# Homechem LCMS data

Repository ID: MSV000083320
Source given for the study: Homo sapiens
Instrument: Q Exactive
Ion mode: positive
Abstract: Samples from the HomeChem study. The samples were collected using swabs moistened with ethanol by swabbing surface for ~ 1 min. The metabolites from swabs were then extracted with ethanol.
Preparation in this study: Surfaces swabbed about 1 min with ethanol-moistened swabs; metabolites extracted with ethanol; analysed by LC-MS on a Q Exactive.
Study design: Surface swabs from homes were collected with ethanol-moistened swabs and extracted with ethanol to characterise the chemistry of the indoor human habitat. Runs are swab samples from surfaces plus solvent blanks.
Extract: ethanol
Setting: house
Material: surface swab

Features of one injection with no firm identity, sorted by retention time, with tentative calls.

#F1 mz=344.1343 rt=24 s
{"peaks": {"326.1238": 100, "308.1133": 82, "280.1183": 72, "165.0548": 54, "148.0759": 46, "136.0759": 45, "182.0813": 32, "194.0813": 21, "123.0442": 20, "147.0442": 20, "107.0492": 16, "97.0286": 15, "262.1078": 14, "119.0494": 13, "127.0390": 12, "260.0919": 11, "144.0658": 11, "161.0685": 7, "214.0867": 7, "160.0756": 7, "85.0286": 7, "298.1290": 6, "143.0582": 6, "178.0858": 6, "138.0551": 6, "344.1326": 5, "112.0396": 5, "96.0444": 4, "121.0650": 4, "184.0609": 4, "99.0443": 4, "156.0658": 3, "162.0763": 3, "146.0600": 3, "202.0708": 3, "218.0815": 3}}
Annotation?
[M+H]+ of C15H21NO8; probably N-Fructosyl tyrosine, O=C(O)C(Cc1ccc(O)cc1)NCC1(O)OC(CO)C(O)C1O or a near isomer. Estimated probability 0.83.
Assigned peaks: 344.1326 C15H22NO8+ precursor; 326.1238 C15H20NO7+ (H2O lost); 308.1133 C15H18NO6+ (2 H2O lost); 298.1290 C14H20NO6+ (CH2O2 lost); 280.1183 C14H18NO5+ (CH2O2 + H2O lost); 262.1078 C14H16NO4+ (CH6O4 lost); 260.0919 C14H14NO4+ (CH8O4 lost); 214.0867 C13H12NO2+; 194.0813 C10H12NO3+; 182.0813 C9H12NO3+; 178.0858 C10H12NO2+; 165.0548 C9H9O3+; 160.0756 C10H10NO+; 148.0759 C9H10NO+; 147.0442 C9H7O2+; 144.0658 C6H10NO3+; 138.0551 C7H8NO2+; 136.0759 C8H10NO+; 127.0390 C6H7O3+; 123.0442 C7H7O2+; 119.0494 C8H7O+; 112.0396 C5H6NO2+; 107.0492 C7H7O+; 97.0286 C5H5O2+; 96.0444 C5H6NO+; 85.0286 C4H5O2+
Structure candidates for C15H21NO8 [M+H]+, most likely first: N-(1-deoxy-fructopyranos-1-yl)-tyrosine betaine, O=C(O)C(Cc1ccc(O)cc1)NCC1(O)OCC(O)C(O)C1O 18%; N-Fructosyl tyrosine, O=C(O)C(Cc1ccc(O)cc1)NCC1(O)OC(CO)C(O)C1O 17%; O=C(O)C(Cc1ccc(O)cc1)NCC(=O)C(O)C(O)C(O)CO 3%; something else 62%

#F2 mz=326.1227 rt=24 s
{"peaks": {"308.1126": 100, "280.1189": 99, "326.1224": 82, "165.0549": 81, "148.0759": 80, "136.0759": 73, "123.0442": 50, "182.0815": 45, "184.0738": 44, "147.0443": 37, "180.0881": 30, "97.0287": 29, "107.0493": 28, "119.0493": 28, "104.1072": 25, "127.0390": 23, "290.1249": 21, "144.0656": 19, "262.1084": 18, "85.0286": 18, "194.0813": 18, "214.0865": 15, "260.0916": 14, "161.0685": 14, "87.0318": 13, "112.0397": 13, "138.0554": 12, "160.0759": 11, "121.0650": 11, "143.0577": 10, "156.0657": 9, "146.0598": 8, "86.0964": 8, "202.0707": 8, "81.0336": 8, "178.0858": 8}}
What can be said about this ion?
Precursor loses H2O to 308.1126. Ranked ion formulas (unconfirmed): C15H20NO7+ (score 0.89, explains 96%). If right, neutral C15H19NO7, [M+H]+. Assuming C15H20NO7+: peaks explained: 308.1126 C15H18NO6+, 280.1189 C14H18NO5+, 262.1084 C14H16NO4+, 260.0916 C14H14NO4+, 214.0865 C13H12NO2+, 202.0707 C8H12NO5+, 194.0813 C10H12NO3+, 182.0815 C9H12NO3+, 178.0858 C10H12NO2+, 165.0549 C9H9O3+, 160.0759 C10H10NO+, 156.0657 C7H10NO3+, 148.0759 C9H10NO+, 147.0443 C9H7O2+, 146.0598 C9H8NO+, 144.0656 C6H10NO3+, 138.0554 C7H8NO2+, 136.0759 C8H10NO+, 127.0390 C6H7O3+, 123.0442 C7H7O2+, 121.0650 C8H9O+, 119.0493 C8H7O+, 112.0397 C5H6NO2+, 107.0493 C7H7O+, 104.1072 C5H14NO+, 97.0287 C5H5O2+, 86.0964 C5H12N+, 85.0286 C4H5O2+, 81.0336 C5H5O+. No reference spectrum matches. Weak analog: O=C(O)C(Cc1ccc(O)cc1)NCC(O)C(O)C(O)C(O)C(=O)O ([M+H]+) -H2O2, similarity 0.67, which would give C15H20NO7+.

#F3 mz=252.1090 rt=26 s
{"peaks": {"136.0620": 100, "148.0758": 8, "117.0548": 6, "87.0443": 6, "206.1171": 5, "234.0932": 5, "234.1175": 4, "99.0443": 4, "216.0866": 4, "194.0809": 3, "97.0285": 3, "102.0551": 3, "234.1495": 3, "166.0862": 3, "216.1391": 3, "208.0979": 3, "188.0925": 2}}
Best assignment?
Ion C10H14N5O3+, likely [M+H]+ of C10H13N5O3; structure open. This scan alone may not settle the call. Estimated probability 0.75.
Assigned peaks: 136.0620 C5H6N5+; 117.0548 C5H9O3+; 87.0443 C4H7O2+
Structure candidates for C10H13N5O3 [M+H]+, most likely first: Deoxyadenosine, Nc1ncnc2c1ncn2C1CC(O)C(CO)O1 40%; 5'-deoxyadenosine, CC1OC(n2cnc3c(N)ncnc32)C(O)C1O 4%; something else 56%

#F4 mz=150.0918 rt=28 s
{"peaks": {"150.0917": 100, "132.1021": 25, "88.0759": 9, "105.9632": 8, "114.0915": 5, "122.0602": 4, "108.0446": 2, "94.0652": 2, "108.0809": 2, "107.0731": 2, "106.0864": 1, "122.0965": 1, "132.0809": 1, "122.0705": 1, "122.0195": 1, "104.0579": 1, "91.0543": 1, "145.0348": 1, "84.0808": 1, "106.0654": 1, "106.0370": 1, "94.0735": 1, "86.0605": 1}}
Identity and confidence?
The ion is C9H12NO+.

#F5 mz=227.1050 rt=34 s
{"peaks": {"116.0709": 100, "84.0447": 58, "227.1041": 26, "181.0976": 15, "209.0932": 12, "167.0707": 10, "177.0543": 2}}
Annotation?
The ion is C13H16NaO2+. Another ion of the same compound would help confirm this. Some main peaks are unassigned, so the spectrum may be mixed.

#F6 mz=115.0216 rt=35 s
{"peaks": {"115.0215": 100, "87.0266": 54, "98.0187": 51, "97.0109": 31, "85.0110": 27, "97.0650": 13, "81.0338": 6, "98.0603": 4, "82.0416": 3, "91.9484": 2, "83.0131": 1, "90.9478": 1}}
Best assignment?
Ion C5H7OS+, likely [M+H]+ of C5H6OS; structure open. Estimated probability 0.75.
Assigned peaks: 115.0215 C5H7OS+ precursor; 97.0109 C5H5S+ (H2O lost); 87.0266 C4H7S+ (CO lost); 85.0110 C4H5S+ (CH2O lost); 81.0338 C5H5O+ (H2S lost)

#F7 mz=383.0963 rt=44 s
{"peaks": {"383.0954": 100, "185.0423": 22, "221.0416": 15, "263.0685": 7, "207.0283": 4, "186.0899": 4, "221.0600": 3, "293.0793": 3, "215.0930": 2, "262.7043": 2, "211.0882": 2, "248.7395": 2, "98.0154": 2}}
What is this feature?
[M+Na]+ of C15H20O10; probably COc1cc(C(=O)OC2OC(CO)C(O)C(O)C2O)cc(O)c1OC or a near isomer. Estimated probability 0.77.
Assigned peaks: 383.0954 C15H20NaO10+ precursor; 221.0416 C9H10NaO5+; 207.0283 C10H7O5+; 185.0423 C6H10NaO5+
Structure candidates for C15H20O10 [M+Na]+, most likely first: Glucosyringic acid, COc1cc(C(=O)O)cc(OC)c1OC1OC(CO)C(O)C(O)C1O 14%; Benzoic acid + 1O, 2MeO, O-Hex, COc1cc(C(=O)OC2OC(CO)C(O)C(O)C2O)cc(OC)c1O 11%; COc1cc(C(=O)OC2OC(CO)C(O)C(O)C2O)cc(O)c1OC 6%; something else 69%

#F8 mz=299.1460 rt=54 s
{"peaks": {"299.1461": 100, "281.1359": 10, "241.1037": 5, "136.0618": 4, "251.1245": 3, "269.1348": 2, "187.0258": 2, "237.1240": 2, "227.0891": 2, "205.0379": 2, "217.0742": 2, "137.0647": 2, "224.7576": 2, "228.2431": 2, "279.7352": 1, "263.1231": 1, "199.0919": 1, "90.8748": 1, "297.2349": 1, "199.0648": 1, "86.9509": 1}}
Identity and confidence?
The ion is C13H24NaO6+. This scan alone may not settle the call.
